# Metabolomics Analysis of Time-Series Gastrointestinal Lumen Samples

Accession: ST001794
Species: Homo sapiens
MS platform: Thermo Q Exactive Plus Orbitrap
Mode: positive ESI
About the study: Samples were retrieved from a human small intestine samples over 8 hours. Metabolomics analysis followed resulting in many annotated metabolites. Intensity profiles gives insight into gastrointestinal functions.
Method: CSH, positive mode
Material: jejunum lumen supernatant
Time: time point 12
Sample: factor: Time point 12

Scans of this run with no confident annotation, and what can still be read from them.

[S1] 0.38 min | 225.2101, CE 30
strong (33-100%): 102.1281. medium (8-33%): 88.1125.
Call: No annotation.

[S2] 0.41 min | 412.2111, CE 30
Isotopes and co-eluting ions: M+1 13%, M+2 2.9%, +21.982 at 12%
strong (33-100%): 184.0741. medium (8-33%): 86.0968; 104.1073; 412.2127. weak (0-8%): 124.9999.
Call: Main product ions: 184.0741 C5H15NO4P+, 104.1073 C5H14NO+, 86.0968 C5H12N+. Tentatively the lipid LPC 9:1;O (C17H34NO8P, [M+H]+).

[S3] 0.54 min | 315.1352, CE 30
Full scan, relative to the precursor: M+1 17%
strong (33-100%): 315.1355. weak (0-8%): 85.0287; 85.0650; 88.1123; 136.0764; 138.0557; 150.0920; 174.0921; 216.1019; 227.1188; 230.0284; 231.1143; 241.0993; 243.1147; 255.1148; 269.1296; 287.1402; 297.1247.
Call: Fragment formulas: 287.1402 C16H19N2O3+, 243.1147 C14H15N2O2+. Best ion formula, uncertain: C17H19N2O4+.

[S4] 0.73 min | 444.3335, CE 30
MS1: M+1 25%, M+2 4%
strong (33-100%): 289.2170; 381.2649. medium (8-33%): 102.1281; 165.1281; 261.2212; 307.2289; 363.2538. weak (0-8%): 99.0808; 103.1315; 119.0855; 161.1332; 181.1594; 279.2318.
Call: Best ion formula, uncertain: C24H46NO6+. This ion alone may not settle the call.

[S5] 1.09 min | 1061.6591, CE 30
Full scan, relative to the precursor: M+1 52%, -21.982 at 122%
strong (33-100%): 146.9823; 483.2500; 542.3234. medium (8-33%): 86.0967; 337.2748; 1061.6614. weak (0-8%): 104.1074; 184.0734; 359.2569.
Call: Fragment formulas: 146.9823 C2H5NaO4P+, 86.0967 C5H12N+. The ion is C52H100N2NaO14P2+.

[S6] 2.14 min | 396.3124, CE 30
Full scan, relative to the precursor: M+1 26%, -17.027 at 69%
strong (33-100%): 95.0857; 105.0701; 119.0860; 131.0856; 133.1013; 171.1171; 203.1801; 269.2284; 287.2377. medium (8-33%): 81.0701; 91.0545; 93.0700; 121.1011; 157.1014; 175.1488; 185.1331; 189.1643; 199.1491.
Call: Assigned ions: 287.2377 C20H31O+, 203.1801 C15H23+, 131.0856 C10H11+, 119.0860 C9H11+, 105.0701 C8H9+, 95.0857 C7H11+. Probably MG 20:4, C23H38O4, as [M+NH4]+.

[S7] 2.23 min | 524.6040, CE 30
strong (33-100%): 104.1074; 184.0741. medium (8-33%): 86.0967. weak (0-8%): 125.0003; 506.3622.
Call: Low-mass fragments fit 104.1074 C5H14NO+, 86.0967 C5H12N+. The spectrum may be mixed.

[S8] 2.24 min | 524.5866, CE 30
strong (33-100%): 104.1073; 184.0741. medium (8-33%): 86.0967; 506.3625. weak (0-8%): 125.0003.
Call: Low-mass fragments fit 104.1073 C5H14NO+, 86.0967 C5H12N+. The spectrum may be mixed.

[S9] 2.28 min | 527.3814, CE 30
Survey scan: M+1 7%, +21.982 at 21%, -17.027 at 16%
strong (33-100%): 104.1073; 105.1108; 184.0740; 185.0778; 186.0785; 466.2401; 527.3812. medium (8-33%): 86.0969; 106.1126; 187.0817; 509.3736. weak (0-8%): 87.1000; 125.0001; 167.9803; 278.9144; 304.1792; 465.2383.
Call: Low-mass fragments fit 104.1073 C5H14NO+, 86.0969 C5H12N+.

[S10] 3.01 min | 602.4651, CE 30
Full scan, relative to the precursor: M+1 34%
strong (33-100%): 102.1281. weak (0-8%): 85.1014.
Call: Candidate ion formulas, none certain: C33H64NO8+ 0.68. Assuming C33H64NO8+: assigned ions: 102.1281 C6H16N+, 85.1014 C6H13+.

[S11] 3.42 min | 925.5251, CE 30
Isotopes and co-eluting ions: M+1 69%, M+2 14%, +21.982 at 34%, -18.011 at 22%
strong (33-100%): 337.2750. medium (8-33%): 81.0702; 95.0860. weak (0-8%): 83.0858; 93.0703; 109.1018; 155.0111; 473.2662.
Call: Fragment formulas: 337.2750 C21H37O3+, 95.0860 C7H11+, 93.0703 C7H9+, 81.0702 C6H9+. [M+H]+ of C45H82O15P2; probably DLCL 36:4, CCCCCC=CC=CCCCCCCCCC(=O)OCC(O)COP(=O)(O)OCC(O)COP(=O)(O)OCC(O)COC(=O)CCCCCCCCC=CC=CCCCCC or a near isomer.
Structure candidates for C45H82O15P2 [M+H]+, most likely first: DLCL 36:4, CCCCCC=CC=CCCCCCCCCC(=O)OCC(O)COP(=O)(O)OCC(O)COP(=O)(O)OCC(O)COC(=O)CCCCCCCCC=CC=CCCCCC, p=39%; something else, p=61%

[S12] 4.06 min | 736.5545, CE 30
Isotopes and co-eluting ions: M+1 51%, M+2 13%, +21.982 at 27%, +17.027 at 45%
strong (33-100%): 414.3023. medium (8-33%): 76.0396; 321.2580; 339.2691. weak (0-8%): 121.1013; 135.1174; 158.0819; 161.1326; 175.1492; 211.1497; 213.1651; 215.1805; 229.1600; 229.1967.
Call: Assigned ions: 414.3023 C26H40NO3+, 339.2691 C24H35O+, 321.2580 C24H33+. [M+H]+ of C46H73NO6; a weak lead is CCC=CCC=CCC=CCC=CCCCCCCC(=O)OC1CCC2(C)C(CCC3C2CC(O)C2(C)C(C(C)CCC(=O)NCC(=O)O)CCC32)C1 or something close to it.
Structure candidates for C46H73NO6 [M+H]+, most likely first: CCC=CCC=CCC=CCC=CCCCCCCC(=O)OC1CCC2(C)C(CCC3C2CC(O)C2(C)C(C(C)CCC(=O)NCC(=O)O)CCC32)C1, p=55%; CCC=CCC=CCC=CCC=CCCCCCCC(=O)OC1CCC2(C)C(C1)CC(O)C1C2CCC2(C)C(C(C)CCC(=O)NCC(=O)O)CCC12 (in silico), p=4%; something else, p=41%

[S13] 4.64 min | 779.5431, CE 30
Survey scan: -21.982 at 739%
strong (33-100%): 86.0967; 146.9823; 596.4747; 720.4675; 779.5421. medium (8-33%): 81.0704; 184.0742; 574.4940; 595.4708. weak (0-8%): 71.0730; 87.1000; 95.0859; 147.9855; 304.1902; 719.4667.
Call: Probably PC 34:3, C42H78NO8P, as [M+Na]+. What was isolated is the M+1 isotope of that ion.

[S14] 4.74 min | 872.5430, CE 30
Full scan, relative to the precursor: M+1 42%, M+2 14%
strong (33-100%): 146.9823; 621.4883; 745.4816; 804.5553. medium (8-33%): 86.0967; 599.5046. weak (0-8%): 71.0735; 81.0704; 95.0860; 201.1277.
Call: Low-mass fragments fit 86.0967 C5H12N+, 81.0704 C6H9+.

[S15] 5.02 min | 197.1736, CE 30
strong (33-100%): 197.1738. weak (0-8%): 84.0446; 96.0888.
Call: The ion is C12H22NO+. What was isolated is the M+1 isotope of that ion.
